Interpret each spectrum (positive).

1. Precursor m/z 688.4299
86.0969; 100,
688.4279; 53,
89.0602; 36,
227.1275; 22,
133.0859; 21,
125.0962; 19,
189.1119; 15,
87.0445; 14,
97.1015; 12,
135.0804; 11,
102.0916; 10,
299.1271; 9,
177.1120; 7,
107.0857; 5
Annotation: Low-mass fragments fit 135.0804 C9H11O+, 125.0962 C8H13O+, 107.0857 C8H11+, 102.0916 C5H12NO+, 97.1015 C7H13+, 89.0602 C4H9O2+, 87.0445 C4H7O2+, 86.0969 C5H12N+. Possible markers: 89.0602 (polyethylene glycol unit), 86.0969 (leucine or isoleucine immonium). Ranked ion formulas (unconfirmed): C32H66NO12S+, score 0.10. RT 4.5 min.

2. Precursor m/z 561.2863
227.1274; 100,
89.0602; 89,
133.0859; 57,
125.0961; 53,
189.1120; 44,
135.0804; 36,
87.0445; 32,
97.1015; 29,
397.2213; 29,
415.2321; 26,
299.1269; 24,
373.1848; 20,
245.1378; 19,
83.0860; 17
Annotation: Low-mass fragments fit 125.0961 C8H13O+, 97.1015 C7H13+, 89.0602 C4H9O2+, 87.0445 C4H7O2+, 83.0860 C6H11+. Possible markers: 89.0602 (polyethylene glycol unit). RT 4.5 min.

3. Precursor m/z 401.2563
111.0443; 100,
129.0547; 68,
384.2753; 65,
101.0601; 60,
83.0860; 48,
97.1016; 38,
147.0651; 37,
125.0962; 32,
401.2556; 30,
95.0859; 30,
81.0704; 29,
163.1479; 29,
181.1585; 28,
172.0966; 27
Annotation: Low-mass fragments fit 163.1479 C12H19+, 129.0547 C6H9O3+, 125.0962 C8H13O+, 111.0443 C6H7O2+, 101.0601 C5H9O2+, 97.1016 C7H13+, 95.0859 C7H11+, 83.0860 C6H11+, 81.0704 C6H9+. RT 4.6 min.

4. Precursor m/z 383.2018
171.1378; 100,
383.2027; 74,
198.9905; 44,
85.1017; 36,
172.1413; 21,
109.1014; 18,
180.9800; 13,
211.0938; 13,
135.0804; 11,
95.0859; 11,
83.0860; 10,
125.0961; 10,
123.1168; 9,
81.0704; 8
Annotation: Ion formula probably C18H32NaO7+. RT 4.6 min.
Peak assignments: 81.0704 = C6H9+; 83.0860 = C6H11+; 85.1017 = C6H13+; 95.0859 = C7H11+; 109.1014 = C8H13+; 123.1168 = C9H15+; 125.0961 = C8H13O+; 135.0804 = C9H11O+; 171.1378 = C10H19O2+; 211.0938 = C9H16NaO4+; 383.2027 = precursor

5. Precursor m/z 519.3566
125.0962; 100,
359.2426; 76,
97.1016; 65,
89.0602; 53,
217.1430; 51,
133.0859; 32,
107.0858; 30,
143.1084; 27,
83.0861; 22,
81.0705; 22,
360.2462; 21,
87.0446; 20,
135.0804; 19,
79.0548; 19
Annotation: Low-mass fragments fit 125.0962 C8H13O+, 107.0858 C8H11+, 97.1016 C7H13+, 89.0602 C4H9O2+, 87.0446 C4H7O2+, 83.0861 C6H11+, 81.0705 C6H9+, 79.0548 C6H7+. Possible markers: 89.0602 (polyethylene glycol unit). RT 4.6 min.

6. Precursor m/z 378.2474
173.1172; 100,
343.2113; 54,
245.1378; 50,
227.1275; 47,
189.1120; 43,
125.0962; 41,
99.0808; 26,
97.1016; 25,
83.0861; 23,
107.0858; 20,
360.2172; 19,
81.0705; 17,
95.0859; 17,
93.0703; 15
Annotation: Ion formula probably C18H36NO7+. RT 4.6 min.
Peak assignments: 81.0705 = C6H9+; 83.0861 = C6H11+; 93.0703 = C7H9+; 95.0859 = C7H11+; 97.1016 = C7H13+; 99.0808 = C6H11O+; 107.0858 = C8H11+; 125.0962 = C8H13O+; 173.1172 = C9H17O3+; 189.1120 = C9H17O4+; 245.1378 = C12H21O5+; 343.2113 = C18H31O6+ loss of H2O + NH3

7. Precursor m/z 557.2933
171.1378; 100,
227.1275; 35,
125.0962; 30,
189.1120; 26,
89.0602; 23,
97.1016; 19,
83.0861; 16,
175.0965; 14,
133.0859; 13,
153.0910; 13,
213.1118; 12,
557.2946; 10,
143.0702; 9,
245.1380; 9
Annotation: Low-mass fragments fit 125.0962 C8H13O+, 97.1016 C7H13+, 89.0602 C4H9O2+, 83.0861 C6H11+. Possible markers: 89.0602 (polyethylene glycol unit). Ranked ion formulas (unconfirmed): C28H45O11+, score 0.45; C26H46NaO11+, score 0.18. RT 4.6 min.

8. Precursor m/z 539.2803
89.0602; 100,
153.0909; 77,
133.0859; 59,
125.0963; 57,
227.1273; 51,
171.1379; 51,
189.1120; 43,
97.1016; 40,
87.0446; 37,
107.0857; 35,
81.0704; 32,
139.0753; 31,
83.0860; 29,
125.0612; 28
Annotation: Low-mass fragments fit 125.0963 C8H13O+, 107.0857 C8H11+, 97.1016 C7H13+, 89.0602 C4H9O2+, 87.0446 C4H7O2+, 83.0860 C6H11+, 81.0704 C6H9+. Possible markers: 89.0602 (polyethylene glycol unit). Ranked ion formulas (unconfirmed): C23H43N2O12+, score 0.40. RT 4.6 min.

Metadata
Source given for the study: environmental samples
MS platform: Q Exactive
Extract: 50% ethanol swab
Material: surface swab
Setting: roommates apartment
Title: MS Human Habitat Group 4
Tags: Room, floor, furniture, environment
Repository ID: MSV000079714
